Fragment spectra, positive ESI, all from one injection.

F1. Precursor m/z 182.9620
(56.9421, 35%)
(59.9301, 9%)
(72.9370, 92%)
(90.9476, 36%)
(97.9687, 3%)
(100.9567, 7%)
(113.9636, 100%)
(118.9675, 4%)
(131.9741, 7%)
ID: Reads as inorganic or metal-containing ion. Estimated probability 0.80. Eluted at 462 s.

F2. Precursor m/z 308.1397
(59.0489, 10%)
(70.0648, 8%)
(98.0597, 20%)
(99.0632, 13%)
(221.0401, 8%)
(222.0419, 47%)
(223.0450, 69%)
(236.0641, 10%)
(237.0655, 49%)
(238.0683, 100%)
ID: By mass alone: 98.0597 C5H8NO+, 70.0648 C4H8N+, 59.0489 C3H7O+. Eluted at 460 s.

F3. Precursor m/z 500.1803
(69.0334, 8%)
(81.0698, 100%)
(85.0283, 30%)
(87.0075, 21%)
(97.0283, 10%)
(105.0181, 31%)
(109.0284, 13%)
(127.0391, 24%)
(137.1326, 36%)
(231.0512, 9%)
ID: Ion C19H34NO12S+, likely [M+NH4]+ of C19H30O12S; structure open. Estimated probability 0.82. Eluted at 448 s.
Annotated peaks: 137.1326 C10H17+; 127.0391 C6H7O3+; 109.0284 C6H5O2+; 105.0181 C3H5O4+; 97.0283 C5H5O2+; 87.0075 C3H3O3+; 85.0283 C4H5O2+; 81.0698 C6H9+; 69.0334 C4H5O+

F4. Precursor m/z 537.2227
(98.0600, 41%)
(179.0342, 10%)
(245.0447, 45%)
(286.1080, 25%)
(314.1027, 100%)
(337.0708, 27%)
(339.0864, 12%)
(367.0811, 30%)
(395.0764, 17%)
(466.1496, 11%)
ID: Ion C29H33N2O8+, likely [M+H]+ of C29H32N2O8; structure open. Likely class: Benzodioxoles. This scan alone may not settle the call. Estimated probability 0.79. Eluted at 458 s.
Annotated peaks: 466.1496 C25H24NO8+ (loss of C4H9N); 395.0764 C21H15O8+; 367.0811 C20H15O7+; 339.0864 C19H15O6+; 337.0708 C19H13O6+; 314.1027 C17H16NO5+; 286.1080 C16H16NO4+; 245.0447 C13H9O5+; 179.0342 C9H7O4+; 98.0600 C5H8NO+

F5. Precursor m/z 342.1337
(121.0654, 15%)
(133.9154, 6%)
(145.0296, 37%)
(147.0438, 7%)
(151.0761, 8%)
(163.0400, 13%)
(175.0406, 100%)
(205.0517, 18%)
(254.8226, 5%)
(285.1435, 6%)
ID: Ion C19H20NO5+, likely [M+H]+ of C19H19NO5; structure open. This scan alone may not settle the call. Estimated probability 0.90. Eluted at 451 s.
Annotated peaks: 151.0761 C9H11O2+; 147.0438 C9H7O2+; 121.0654 C8H9O+
Structure candidates for C19H19NO5 [M+H]+, most likely first: COc1cc(CCNC(=O)C=Cc2ccc3c(c2)OCO3)ccc1O (in silico): 0.12; COc1ccc(CCNC(=O)C=Cc2ccc3c(c2)OCO3)cc1O (in silico): 0.05; other: 0.83

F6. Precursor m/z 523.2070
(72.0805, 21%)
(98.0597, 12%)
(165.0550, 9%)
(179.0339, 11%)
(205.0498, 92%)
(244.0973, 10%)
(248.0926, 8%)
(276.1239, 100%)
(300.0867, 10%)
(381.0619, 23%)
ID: By mass alone: 98.0597 C5H8NO+, 72.0805 C4H10N+. Eluted at 456 s.

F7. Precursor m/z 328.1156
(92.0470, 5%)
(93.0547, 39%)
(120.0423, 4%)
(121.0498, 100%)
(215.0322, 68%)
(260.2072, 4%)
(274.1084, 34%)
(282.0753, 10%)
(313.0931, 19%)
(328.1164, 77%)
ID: Ion C16H19NNaO5+, likely [M+Na]+ of C16H19NO5; structure open. Estimated probability 0.86. Eluted at 459 s.
Annotated peaks: 328.1164 C16H19NNaO5+ precursor; 313.0931 C15H16NNaO5+•; 215.0322 C10H8NaO4+; 121.0498 C4H9O4+; 93.0547 C3H9O3+; 92.0470 C4H7NNa+

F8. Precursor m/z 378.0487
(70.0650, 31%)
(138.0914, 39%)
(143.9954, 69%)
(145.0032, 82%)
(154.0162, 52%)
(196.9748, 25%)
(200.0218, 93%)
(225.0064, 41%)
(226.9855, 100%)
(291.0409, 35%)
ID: Candidate ion formulas, none certain: C16H13ClN3O6+ (100% of fragment height). By mass alone: 138.0914 C8H12NO+, 70.0650 C4H8N+. Possible markers: 70.0650 (proline immonium). Eluted at 452 s.

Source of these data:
Organism: Piper
MS platform: Orbitrap ID-X
Preparation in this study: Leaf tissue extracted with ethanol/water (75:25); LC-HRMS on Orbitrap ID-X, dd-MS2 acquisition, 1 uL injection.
Material: leaf
Extract: ethanol/water 75:25
Method: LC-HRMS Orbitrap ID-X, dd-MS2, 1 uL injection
Project: Piper Plants LC-HRMS Screening
